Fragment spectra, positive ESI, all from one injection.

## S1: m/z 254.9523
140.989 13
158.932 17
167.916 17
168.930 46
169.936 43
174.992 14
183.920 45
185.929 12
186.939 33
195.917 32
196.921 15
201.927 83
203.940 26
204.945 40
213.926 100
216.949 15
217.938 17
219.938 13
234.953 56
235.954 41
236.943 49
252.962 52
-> Reads as inorganic or metal-containing ion. Confidence 0.80. RT 9.9 min.

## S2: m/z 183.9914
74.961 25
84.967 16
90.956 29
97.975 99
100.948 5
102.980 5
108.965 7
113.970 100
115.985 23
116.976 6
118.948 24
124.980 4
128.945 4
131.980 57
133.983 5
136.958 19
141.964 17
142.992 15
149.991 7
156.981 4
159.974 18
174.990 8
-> Reads as inorganic or metal-containing ion. Confidence 0.80. RT 9.9 min.

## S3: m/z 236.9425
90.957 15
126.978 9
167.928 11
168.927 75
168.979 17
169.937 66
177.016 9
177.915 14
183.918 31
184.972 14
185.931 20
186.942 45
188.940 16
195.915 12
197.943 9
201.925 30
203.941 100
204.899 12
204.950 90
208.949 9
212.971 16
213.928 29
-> Reads as inorganic or metal-containing ion. Confidence 0.80. RT 9.9 min.

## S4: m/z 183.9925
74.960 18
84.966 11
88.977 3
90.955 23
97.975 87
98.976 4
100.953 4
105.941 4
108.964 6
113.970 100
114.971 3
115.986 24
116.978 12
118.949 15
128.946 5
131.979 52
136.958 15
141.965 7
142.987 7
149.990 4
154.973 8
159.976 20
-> Reads as inorganic or metal-containing ion. Confidence 0.80. RT 9.9 min.

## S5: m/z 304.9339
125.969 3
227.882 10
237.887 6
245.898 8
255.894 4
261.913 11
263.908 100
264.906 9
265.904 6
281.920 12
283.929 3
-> Reads as inorganic or metal-containing ion. Confidence 0.80. RT 9.9 min.

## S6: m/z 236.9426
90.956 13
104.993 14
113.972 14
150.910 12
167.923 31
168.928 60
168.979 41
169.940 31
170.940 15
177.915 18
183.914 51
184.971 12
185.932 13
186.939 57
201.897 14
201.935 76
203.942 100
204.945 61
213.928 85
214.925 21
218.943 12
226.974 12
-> Reads as inorganic or metal-containing ion. A better scan would help confirm this. Confidence 0.78. RT 9.9 min.

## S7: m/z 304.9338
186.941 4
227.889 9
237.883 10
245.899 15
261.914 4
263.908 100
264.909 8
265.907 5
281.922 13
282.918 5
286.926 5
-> Reads as inorganic or metal-containing ion. Confidence 0.80. RT 9.9 min.

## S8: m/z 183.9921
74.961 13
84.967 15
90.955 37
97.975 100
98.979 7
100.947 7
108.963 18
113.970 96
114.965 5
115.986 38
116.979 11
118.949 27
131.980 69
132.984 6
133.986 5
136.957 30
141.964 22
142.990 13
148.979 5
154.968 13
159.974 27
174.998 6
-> Reads as inorganic or metal-containing ion. Confidence 0.80. RT 9.9 min.

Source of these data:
Instrument: impact
Run type: pooled QC
Method: organic extract, LC-MS positive
Study: Leishmania major ear infection Apr 2017
Keywords: cutaneous leishmaniasis, ear
Repository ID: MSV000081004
